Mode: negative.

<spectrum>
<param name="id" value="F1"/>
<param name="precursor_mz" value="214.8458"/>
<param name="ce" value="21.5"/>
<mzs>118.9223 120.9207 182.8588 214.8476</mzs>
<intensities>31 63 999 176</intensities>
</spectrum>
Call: Likely inorganic or metal-containing ion. A better scan would help confirm this. The spectrum may be mixed. tR 38.1 min.

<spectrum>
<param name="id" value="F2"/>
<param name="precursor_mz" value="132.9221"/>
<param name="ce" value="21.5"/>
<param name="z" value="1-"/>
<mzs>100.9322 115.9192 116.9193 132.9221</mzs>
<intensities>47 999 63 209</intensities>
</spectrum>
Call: Likely inorganic or metal-containing ion. A better scan would help confirm this. tR 38.1 min.

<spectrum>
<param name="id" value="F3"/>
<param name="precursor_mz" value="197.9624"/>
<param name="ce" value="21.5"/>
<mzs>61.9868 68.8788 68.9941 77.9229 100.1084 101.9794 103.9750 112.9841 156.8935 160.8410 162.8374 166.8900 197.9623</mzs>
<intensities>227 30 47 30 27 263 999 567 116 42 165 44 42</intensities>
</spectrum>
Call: Likely inorganic or metal-containing ion. tR 38.1 min.

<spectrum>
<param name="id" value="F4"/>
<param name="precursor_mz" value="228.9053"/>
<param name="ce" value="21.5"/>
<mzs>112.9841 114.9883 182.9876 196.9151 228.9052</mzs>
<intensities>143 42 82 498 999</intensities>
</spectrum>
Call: Likely inorganic or metal-containing ion. tR 38.1 min.

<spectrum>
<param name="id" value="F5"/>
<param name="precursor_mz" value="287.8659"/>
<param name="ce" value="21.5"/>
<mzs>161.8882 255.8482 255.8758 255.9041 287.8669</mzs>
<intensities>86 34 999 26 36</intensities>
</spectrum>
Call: Likely inorganic or metal-containing ion. A better scan would help confirm this. tR 38.1 min.

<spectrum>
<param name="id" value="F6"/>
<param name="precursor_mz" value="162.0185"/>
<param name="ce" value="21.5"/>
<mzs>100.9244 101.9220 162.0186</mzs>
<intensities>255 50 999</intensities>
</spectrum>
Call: Likely inorganic or metal-containing ion. A better scan would help confirm this. tR 38.1 min.

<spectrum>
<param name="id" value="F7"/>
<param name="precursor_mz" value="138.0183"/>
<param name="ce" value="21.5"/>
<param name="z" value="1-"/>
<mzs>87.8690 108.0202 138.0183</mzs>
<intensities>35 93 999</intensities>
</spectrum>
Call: Likely inorganic or metal-containing ion. A better scan would help confirm this. tR 38.1 min.

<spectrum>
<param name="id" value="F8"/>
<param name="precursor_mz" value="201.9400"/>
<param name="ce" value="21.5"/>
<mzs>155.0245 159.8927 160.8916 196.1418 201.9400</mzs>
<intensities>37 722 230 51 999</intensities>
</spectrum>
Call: Likely inorganic or metal-containing ion. A better scan would help confirm this. tR 38.1 min.

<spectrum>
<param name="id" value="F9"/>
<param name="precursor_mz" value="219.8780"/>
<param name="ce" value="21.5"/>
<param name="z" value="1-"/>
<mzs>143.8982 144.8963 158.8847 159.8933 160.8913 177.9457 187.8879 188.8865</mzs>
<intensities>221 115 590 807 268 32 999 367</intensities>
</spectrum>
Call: Likely inorganic or metal-containing ion. tR 38.1 min.

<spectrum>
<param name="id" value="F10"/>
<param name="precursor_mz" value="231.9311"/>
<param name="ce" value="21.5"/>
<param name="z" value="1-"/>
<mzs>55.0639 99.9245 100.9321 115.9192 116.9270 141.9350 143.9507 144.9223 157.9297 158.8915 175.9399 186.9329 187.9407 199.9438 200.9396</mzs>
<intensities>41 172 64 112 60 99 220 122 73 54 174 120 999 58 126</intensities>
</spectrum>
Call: Likely inorganic or metal-containing ion. tR 38.1 min.

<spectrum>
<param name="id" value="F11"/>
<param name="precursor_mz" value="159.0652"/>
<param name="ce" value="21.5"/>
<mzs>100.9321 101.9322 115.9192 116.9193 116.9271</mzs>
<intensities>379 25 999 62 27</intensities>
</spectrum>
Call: Likely inorganic or metal-containing ion. The spectrum may be mixed. tR 38.1 min.

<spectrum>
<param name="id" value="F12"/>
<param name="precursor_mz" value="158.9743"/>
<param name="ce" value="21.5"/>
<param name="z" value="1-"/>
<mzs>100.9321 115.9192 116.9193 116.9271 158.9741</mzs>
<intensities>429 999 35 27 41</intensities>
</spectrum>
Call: Likely inorganic or metal-containing ion. tR 38.2 min.

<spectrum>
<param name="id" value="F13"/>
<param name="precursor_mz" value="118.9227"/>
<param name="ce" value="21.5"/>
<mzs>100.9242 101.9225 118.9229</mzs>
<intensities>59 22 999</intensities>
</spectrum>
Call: Likely inorganic or metal-containing ion. A better scan would help confirm this. The spectrum may be mixed. tR 38.2 min.

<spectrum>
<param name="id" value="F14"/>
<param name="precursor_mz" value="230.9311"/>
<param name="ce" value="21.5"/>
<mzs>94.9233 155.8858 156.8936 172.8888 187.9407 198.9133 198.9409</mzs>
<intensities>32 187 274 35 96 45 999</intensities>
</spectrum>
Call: Likely inorganic or metal-containing ion. tR 38.2 min.

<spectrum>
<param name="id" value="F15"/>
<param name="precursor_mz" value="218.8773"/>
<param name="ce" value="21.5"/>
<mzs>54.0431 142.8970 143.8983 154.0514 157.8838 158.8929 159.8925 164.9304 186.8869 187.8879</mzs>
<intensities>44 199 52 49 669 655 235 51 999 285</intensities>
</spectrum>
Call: Likely inorganic or metal-containing ion. tR 38.2 min.

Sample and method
Sample origin: Solanum lycopersicum
Mass spectrometer: Thermo Q Exactive Plus Orbitrap
Study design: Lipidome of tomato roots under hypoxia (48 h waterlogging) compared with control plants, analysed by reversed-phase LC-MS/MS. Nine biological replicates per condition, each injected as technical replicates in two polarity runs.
Method: C30 reversed phase, negative mode
Strain: Moneymaker
Extract: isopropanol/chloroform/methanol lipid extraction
Treatment: hypoxia (48 h waterlogging)
Material: roots
Project: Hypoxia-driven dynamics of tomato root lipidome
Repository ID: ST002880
